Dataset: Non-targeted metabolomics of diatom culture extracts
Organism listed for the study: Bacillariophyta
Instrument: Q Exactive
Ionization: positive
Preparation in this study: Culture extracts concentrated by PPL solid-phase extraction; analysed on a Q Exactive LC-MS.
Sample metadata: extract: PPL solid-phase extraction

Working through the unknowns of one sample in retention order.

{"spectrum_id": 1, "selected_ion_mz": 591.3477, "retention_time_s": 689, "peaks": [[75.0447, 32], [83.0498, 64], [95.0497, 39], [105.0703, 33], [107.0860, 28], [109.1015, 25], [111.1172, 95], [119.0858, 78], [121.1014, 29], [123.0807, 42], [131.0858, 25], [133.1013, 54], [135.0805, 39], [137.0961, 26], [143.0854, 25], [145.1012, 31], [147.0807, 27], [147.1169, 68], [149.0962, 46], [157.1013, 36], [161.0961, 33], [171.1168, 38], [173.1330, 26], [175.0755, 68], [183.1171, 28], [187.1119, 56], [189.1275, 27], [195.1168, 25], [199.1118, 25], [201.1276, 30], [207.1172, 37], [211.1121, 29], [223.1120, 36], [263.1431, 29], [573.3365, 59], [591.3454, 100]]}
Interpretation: Ranked ion formulas (unconfirmed): C40H47O4+ 0.65; C28H51N2O11+ 0.22. Assuming C40H47O4+: fragments: 573.3365 C40H45O3+, 263.1431 C19H19O+, 223.1120 C16H15O+, 211.1121 C15H15O+, 207.1172 C16H15+, 201.1276 C14H17O+, 199.1118 C14H15O+, 195.1168 C15H15+, 189.1275 C13H17O+, 187.1119 C13H15O+, 183.1171 C14H15+, 175.0755 C11H11O2+, 173.1330 C13H17+, 171.1168 C13H15+, 161.0961 C11H13O+, 157.1013 C12H13+, 147.1169 C11H15+, 147.0807 C10H11O+, 143.0854 C11H11+, 137.0961 C9H13O+, 131.0858 C10H11+, 119.0858 C9H11+, 111.1172 C8H15+, 109.1015 C8H13+, 107.0860 C8H11+, 105.0703 C8H9+, 95.0497 C6H7O+, 83.0498 C5H7O+, 75.0447 C3H7O2+.

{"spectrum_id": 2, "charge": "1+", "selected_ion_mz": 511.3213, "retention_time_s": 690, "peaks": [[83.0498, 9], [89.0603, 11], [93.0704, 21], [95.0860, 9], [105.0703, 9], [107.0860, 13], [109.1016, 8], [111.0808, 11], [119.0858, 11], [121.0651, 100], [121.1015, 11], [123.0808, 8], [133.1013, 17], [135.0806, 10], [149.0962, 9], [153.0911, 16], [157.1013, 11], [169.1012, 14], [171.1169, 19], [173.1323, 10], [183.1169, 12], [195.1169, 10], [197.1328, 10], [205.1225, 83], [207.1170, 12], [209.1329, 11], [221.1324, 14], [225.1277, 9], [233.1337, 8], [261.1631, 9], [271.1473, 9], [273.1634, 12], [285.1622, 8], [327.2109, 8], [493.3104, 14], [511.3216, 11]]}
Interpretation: Ranked ion formulas (unconfirmed): C35H43O3+ 0.86. Top candidate: [M+H]+ of C35H42O3. Assuming C35H43O3+: assigned ions: 493.3104 C35H41O2+, 327.2109 C25H27+, 273.1634 C21H21+, 261.1631 C20H21+, 233.1337 C18H17+, 225.1277 C16H17O+, 221.1324 C17H17+, 209.1329 C16H17+, 207.1170 C16H15+, 205.1225 C13H17O2+, 197.1328 C15H17+, 195.1169 C15H15+, 183.1169 C14H15+, 173.1323 C13H17+, 171.1169 C13H15+, 169.1012 C13H13+, 157.1013 C12H13+, 153.0911 C9H13O2+, 121.0651 C8H9O+, 119.0858 C9H11+, 111.0808 C7H11O+, 109.1016 C8H13+, 107.0860 C8H11+, 105.0703 C8H9+, 95.0860 C7H11+, 93.0704 C7H9+, 83.0498 C5H7O+. Neutral losses: H2O to 493.3104.

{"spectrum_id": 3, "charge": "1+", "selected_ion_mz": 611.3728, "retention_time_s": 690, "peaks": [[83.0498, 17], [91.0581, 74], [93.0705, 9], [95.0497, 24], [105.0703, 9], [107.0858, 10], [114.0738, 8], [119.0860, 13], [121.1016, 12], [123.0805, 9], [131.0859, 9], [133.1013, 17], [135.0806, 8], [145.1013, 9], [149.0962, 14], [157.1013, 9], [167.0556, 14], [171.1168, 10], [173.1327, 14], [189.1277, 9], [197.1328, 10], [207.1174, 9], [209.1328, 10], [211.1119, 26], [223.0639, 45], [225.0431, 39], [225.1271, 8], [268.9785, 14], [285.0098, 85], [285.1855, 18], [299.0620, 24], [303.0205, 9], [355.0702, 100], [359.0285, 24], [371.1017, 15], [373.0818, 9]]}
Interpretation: Likely siloxane background ion. Confidence 0.95.

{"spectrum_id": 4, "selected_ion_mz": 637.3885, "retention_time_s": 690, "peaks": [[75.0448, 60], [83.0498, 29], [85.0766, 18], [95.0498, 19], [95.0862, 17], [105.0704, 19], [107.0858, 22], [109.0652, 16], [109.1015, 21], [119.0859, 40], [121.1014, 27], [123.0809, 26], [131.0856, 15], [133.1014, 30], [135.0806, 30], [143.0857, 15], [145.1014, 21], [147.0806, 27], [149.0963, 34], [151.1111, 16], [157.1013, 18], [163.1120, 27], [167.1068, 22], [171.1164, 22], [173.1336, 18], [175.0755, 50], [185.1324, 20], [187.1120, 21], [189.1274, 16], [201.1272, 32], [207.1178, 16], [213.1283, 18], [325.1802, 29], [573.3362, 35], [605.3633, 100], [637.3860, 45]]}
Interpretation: Neutral losses: CH4O to 605.3633. Low-mass fragments fit 167.1068 C10H15O2+, 163.1120 C11H15O+, 157.1013 C12H13+, 143.0857 C11H11+, 131.0856 C10H11+, 119.0859 C9H11+, 109.1015 C8H13+, 109.0652 C7H9O+, 107.0858 C8H11+, 105.0704 C8H9+, 85.0766 C4H9N2+.

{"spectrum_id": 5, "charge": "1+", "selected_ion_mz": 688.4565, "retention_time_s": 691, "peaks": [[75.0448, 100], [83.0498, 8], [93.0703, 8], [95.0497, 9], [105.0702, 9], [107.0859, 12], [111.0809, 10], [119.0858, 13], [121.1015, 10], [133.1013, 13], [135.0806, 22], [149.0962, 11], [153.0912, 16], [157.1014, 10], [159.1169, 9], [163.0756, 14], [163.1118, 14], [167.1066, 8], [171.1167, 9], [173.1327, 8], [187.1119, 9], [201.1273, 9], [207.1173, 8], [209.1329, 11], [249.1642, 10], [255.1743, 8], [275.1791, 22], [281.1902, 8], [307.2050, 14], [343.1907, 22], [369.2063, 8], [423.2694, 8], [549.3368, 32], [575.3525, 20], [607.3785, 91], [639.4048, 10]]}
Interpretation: Low-mass fragments fit 173.1327 C13H17+, 171.1167 C13H15+, 163.1118 C11H15O+, 159.1169 C12H15+, 157.1014 C12H13+, 153.0912 C9H13O2+, 119.0858 C9H11+, 111.0809 C7H11O+, 107.0859 C8H11+, 105.0702 C8H9+, 95.0497 C6H7O+, 93.0703 C7H9+.

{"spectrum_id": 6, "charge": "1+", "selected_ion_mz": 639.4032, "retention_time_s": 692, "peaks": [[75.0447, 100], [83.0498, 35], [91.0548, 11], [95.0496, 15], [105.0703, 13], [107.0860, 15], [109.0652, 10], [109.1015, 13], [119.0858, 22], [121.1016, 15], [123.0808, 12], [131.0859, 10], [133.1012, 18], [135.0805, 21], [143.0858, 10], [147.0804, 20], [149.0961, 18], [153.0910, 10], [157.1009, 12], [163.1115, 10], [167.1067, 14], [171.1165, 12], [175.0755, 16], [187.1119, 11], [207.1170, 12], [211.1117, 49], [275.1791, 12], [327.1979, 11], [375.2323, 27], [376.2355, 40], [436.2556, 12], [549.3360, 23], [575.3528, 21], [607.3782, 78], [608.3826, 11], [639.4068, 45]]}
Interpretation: Neutral losses: CH4O to 607.3782. Low-mass fragments fit 171.1165 C13H15+, 163.1115 C11H15O+, 157.1009 C12H13+, 143.0858 C11H11+, 131.0859 C10H11+, 119.0858 C9H11+, 109.1015 C8H13+, 109.0652 C7H9O+, 107.0860 C8H11+, 105.0703 C8H9+, 95.0496 C6H7O+, 91.0548 C7H7+.

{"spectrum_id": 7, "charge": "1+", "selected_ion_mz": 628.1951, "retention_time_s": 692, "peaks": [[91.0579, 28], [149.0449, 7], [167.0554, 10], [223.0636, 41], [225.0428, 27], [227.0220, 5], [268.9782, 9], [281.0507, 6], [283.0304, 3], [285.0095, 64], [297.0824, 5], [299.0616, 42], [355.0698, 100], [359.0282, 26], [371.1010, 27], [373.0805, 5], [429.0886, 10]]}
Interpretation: Likely siloxane background ion. Confidence 0.95.

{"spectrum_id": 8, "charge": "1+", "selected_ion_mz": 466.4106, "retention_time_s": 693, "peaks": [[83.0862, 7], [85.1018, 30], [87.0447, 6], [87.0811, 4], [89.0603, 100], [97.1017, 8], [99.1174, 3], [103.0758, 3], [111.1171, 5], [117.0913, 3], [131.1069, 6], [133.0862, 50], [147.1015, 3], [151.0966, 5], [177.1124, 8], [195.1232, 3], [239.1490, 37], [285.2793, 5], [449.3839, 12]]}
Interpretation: Tentatively CCCCCCCCCCCCCCCOCCOCCOCCOCCOCCO or a related isomer (C25H52O6, [M+NH4]+). Likely class: Organooxygen compounds. Confidence 0.52.
Structure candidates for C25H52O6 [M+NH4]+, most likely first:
  CCCCCCCCCCCCCCCOCCOCCOCCOCCOCCO: 0.52
  none of these: 0.48
Peaks:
  83.0862: C6H11+
  85.1018: C6H13+
  87.0447: C4H7O2+
  97.1017: C7H13+
  111.1171: C8H15+
  131.1069: C7H15O2+
  151.0966: C6H15O4+
  239.1490: C10H23O6+
  449.3839: C25H53O6+ (loss of NH3)

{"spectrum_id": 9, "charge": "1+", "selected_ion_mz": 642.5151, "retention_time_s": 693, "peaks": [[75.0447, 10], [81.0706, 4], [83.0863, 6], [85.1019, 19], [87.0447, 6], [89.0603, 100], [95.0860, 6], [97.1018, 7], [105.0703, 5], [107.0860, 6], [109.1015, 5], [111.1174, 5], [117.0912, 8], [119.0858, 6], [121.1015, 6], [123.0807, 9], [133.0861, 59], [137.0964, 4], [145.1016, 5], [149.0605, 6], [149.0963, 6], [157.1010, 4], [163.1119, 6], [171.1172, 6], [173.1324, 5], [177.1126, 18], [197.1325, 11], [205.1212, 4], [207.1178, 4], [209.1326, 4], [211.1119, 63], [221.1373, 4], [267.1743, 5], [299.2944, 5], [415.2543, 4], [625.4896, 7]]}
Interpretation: Tentatively CCCCCCCCCCCCCCCOCCOCCOCCOCCOCCOCCOCCOCCOCCO or a related isomer (C33H68O10, [M+NH4]+). Confidence 0.52.
Structure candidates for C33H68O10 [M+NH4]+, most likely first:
  CCCCCCCCCCCCCCCOCCOCCOCCOCCOCCOCCOCCOCCOCCO: 0.16
  none of these: 0.84
Peaks:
  75.0447: C3H7O2+
  81.0706: C6H9+
  83.0863: C6H11+
  85.1019: C6H13+
  87.0447: C4H7O2+
  89.0603: C4H9O2+
  95.0860: C7H11+
  97.1018: C7H13+
  105.0703: C8H9+
  107.0860: C8H11+
  109.1015: C8H13+
  111.1174: C8H15+
  117.0912: C6H13O2+
  119.0858: C9H11+
  137.0964: C9H13O+
  149.0605: C9H9O2+
  157.1010: C12H13+
  163.1119: C11H15O+
  171.1172: C13H15+
  173.1324: C13H17+
  177.1126: C8H17O4+
  197.1325: C15H17+
  207.1178: C16H15+
  209.1326: C16H17+
  211.1119: C15H15O+
  267.1743: C19H23O+
  299.2944: C19H39O2+
  415.2543: C18H39O10+
  625.4896: C33H69O10+ (loss of NH3)

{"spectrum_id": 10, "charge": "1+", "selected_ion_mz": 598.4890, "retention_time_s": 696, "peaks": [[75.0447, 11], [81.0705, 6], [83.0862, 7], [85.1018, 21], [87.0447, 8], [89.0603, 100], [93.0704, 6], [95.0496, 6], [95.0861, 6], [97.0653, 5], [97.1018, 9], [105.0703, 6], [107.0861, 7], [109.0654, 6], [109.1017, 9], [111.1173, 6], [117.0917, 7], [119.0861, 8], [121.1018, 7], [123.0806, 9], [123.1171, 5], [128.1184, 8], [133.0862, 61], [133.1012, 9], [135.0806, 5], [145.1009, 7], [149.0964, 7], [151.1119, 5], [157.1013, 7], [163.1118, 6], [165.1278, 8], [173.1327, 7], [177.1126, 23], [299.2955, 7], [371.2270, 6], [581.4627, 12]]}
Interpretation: Tentatively CCCCCCCCCCCCCCCOCCOCCOCCOCCOCCOCCOCCOCCO or a related isomer (C31H64O9, [M+NH4]+). Likely class: Organooxygen compounds. Confidence 0.50.
Structure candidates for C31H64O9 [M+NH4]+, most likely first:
  CCCCCCCCCCCCCCCOCCOCCOCCOCCOCCOCCOCCOCCO: 0.35
  none of these: 0.65
Peaks:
  75.0447: C3H7O2+
  81.0705: C6H9+
  83.0862: C6H11+
  85.1018: C6H13+
  87.0447: C4H7O2+
  93.0704: C7H9+
  95.0496: C6H7O+
  95.0861: C7H11+
  97.0653: C6H9O+
  97.1018: C7H13+
  105.0703: C8H9+
  107.0861: C8H11+
  109.0654: C7H9O+
  109.1017: C8H13+
  111.1173: C8H15+
  117.0917: C6H13O2+
  119.0861: C9H11+
  123.1171: C9H15+
  151.1119: C10H15O+
  157.1013: C12H13+
  163.1118: C11H15O+
  165.1278: C11H17O+
  173.1327: C13H17+
  299.2955: C19H39O2+
  371.2270: C16H35O9+
  581.4627: C31H65O9+ (loss of NH3)

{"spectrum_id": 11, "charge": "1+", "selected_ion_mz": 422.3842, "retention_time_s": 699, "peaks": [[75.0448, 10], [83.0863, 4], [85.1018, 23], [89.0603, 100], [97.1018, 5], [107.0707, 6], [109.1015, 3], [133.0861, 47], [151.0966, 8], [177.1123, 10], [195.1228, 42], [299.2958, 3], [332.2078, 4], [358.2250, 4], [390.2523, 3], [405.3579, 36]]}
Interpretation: Tentatively 2-[2-[2-(2-pentadecoxyethoxy)ethoxy]ethoxy]ethanol, CCCCCCCCCCCCCCCOCCOCCOCCOCCO or a related isomer (C23H48O5, [M+NH4]+). Likely class: Organooxygen compounds. Confidence 0.51.
Structure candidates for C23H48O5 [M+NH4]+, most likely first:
  2-[2-[2-(2-pentadecoxyethoxy)ethoxy]ethoxy]ethanol, CCCCCCCCCCCCCCCOCCOCCOCCOCCO: 0.51
  none of these: 0.49
Peaks:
  75.0448: C3H7O2+
  83.0863: C6H11+
  85.1018: C6H13+
  97.1018: C7H13+
  107.0707: C4H11O3+
  151.0966: C6H15O4+
  195.1228: C8H19O5+
  405.3579: C23H49O5+ (loss of NH3)

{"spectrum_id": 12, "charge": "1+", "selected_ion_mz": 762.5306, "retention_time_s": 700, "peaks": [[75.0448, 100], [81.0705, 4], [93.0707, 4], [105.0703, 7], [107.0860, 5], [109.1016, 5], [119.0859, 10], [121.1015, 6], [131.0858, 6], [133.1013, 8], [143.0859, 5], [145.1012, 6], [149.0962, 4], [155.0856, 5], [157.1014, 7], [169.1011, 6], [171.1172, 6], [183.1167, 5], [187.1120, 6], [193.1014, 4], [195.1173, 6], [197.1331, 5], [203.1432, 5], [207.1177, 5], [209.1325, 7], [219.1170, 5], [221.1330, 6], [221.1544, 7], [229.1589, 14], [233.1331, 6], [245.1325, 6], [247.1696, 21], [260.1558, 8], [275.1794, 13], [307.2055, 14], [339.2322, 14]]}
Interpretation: Low-mass fragments fit 171.1172 C13H15+, 169.1011 C13H13+, 157.1014 C12H13+, 155.0856 C12H11+, 143.0859 C11H11+, 131.0858 C10H11+, 119.0859 C9H11+, 107.0860 C8H11+, 105.0703 C8H9+.

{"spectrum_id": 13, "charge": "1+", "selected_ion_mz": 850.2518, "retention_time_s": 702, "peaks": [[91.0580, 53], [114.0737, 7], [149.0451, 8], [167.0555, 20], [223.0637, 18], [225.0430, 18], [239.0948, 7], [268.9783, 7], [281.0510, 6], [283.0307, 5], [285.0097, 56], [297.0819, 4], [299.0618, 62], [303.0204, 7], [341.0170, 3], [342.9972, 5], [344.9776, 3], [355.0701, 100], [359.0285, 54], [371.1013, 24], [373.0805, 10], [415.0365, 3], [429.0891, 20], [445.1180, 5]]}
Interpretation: Likely siloxane background ion. Confidence 0.95.

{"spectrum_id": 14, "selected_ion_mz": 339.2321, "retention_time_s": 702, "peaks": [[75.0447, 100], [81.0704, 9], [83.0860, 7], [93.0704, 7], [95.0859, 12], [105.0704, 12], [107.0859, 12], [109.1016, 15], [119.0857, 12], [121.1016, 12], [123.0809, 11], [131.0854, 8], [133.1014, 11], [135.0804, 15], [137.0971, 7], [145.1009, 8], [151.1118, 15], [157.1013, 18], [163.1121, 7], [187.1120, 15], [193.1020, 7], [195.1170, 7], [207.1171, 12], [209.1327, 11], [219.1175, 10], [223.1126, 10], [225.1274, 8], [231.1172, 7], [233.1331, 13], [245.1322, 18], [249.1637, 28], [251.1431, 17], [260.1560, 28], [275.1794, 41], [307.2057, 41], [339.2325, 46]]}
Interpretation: Neutral losses: CH4O to 307.2057. Low-mass fragments fit 163.1121 C11H15O+, 157.1013 C12H13+, 151.1118 C10H15O+, 131.0854 C10H11+, 119.0857 C9H11+, 109.1016 C8H13+, 107.0859 C8H11+, 105.0704 C8H9+, 95.0859 C7H11+, 93.0704 C7H9+, 83.0860 C6H11+, 81.0704 C6H9+.

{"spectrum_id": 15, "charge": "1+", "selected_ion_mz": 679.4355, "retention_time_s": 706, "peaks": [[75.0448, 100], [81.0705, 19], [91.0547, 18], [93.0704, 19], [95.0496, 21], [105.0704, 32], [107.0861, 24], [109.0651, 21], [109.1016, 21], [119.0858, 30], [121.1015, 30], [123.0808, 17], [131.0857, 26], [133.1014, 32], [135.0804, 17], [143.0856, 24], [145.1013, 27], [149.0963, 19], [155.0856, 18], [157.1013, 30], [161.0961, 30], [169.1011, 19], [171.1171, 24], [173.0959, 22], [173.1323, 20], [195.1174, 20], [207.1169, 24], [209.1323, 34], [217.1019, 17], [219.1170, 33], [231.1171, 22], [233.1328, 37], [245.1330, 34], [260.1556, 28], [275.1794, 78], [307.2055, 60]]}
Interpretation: Low-mass fragments fit 173.1323 C13H17+, 173.0959 C12H13O+, 171.1171 C13H15+, 169.1011 C13H13+, 157.1013 C12H13+, 155.0856 C12H11+, 143.0856 C11H11+, 131.0857 C10H11+, 119.0858 C9H11+, 109.1016 C8H13+, 109.0651 C7H9O+, 107.0861 C8H11+, 105.0704 C8H9+, 95.0496 C6H7O+, 93.0704 C7H9+, 91.0547 C7H7+. Commonly read as 91.0547 (benzyl or tropylium), though other structures fit.

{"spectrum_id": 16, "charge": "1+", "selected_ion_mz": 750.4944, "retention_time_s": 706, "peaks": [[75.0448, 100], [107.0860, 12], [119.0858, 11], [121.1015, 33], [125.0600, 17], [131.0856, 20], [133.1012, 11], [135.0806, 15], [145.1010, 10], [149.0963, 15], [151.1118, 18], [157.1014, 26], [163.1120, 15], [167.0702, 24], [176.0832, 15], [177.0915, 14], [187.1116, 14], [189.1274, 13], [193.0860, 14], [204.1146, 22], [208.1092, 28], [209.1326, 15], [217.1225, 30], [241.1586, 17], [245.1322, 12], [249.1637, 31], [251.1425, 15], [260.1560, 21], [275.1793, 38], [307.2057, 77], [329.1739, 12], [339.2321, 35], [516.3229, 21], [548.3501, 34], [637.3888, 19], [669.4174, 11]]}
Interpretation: Low-mass fragments fit 163.1120 C11H15O+, 157.1014 C12H13+, 151.1118 C10H15O+, 131.0856 C10H11+, 125.0600 C7H9O2+, 119.0858 C9H11+, 107.0860 C8H11+.
